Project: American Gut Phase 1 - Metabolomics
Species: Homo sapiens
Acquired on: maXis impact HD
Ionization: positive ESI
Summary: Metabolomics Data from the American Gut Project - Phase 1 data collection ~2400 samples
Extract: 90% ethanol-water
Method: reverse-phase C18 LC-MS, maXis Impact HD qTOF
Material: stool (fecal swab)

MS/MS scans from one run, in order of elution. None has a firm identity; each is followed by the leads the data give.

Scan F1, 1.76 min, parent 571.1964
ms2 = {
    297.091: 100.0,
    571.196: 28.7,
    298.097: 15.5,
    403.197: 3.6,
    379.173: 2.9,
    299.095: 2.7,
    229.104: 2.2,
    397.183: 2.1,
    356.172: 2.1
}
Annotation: No annotation.

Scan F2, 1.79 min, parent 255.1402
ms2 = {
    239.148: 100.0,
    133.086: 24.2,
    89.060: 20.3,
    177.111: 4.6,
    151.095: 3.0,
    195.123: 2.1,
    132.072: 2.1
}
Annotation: Fragments with one fitting formula: 89.060 C4H9O2+. Commonly read as 89.060 (polyethylene glycol unit), though other structures fit.

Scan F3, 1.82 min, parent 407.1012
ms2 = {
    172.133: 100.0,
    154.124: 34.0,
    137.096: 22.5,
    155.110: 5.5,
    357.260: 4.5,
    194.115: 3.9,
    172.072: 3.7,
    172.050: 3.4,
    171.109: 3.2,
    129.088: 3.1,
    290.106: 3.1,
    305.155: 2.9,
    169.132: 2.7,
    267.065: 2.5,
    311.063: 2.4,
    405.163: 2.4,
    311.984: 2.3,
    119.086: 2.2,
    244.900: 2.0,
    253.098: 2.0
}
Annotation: Fragments with one fitting formula: 172.133 C9H18NO2+, 137.096 C9H13O+.

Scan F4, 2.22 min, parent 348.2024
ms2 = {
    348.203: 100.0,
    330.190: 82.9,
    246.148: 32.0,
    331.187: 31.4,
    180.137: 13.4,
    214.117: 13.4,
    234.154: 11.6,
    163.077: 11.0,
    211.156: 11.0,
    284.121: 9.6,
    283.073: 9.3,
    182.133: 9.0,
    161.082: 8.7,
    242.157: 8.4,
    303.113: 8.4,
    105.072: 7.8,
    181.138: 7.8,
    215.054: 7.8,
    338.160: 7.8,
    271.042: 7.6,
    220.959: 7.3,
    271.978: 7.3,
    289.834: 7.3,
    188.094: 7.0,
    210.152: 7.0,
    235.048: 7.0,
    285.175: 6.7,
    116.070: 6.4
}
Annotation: Fragments with one fitting formula: 161.082 C8H9N4+, 116.070 C5H10NO2+.

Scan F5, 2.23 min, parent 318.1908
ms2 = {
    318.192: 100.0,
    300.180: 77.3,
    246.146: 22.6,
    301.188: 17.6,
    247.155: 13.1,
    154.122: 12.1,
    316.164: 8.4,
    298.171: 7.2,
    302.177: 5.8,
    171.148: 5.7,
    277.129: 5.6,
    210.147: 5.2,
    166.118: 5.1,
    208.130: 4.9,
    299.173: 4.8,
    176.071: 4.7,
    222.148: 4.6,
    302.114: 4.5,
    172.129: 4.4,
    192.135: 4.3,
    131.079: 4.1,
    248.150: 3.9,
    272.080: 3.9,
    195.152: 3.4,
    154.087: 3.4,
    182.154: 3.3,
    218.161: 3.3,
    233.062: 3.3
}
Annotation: Best ion formula, uncertain: C15H28NO6+. (p = 0.57).
Fragment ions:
318.192 C15H28NO6+ precursor
300.180 C15H26NO5+ loss of H2O
222.148 C13H20NO2+ loss of C2H8O4
182.154 C11H20NO+
154.122 C9H16NO+

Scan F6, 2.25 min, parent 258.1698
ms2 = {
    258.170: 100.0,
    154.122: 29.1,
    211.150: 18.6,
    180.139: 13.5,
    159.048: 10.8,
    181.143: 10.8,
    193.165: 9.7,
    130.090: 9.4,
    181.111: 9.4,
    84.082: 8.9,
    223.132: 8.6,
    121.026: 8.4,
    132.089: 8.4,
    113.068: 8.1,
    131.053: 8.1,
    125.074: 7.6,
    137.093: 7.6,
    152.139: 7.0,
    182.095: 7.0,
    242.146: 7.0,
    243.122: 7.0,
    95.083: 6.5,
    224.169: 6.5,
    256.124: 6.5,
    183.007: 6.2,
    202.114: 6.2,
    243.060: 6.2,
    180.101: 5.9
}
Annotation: Best ion formula, uncertain: C13H24NO4+.

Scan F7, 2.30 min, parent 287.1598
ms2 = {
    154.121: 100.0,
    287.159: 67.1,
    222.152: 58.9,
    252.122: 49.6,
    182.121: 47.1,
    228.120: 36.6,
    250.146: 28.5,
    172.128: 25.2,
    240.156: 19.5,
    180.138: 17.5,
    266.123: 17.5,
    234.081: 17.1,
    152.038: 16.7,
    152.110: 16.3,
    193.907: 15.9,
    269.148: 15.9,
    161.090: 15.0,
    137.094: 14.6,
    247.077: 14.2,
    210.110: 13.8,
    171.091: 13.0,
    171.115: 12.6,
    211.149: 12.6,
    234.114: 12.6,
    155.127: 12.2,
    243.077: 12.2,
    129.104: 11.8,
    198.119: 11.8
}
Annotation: The ion is C13H23N2O5+. This scan alone may not settle the call. Some main peaks are unassigned, so the spectrum may be mixed.

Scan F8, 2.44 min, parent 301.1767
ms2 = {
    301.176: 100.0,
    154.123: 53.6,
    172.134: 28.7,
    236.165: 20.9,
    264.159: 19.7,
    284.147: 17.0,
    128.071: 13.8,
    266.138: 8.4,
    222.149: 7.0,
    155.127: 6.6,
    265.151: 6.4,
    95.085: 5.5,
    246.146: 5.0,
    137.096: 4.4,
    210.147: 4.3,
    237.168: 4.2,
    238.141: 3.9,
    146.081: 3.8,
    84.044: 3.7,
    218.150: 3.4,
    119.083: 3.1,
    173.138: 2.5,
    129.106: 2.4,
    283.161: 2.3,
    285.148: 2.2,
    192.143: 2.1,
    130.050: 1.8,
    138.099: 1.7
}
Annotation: Precursor loses H2O + NH3 to 266.138, C5H7NO3 to 172.134. Fragments with one fitting formula: 154.123 C9H16NO+, 146.081 C6H12NO3+, 137.096 C9H13O+, 128.071 C6H10NO2+, 95.085 C7H11+, 84.044 C4H6NO+.
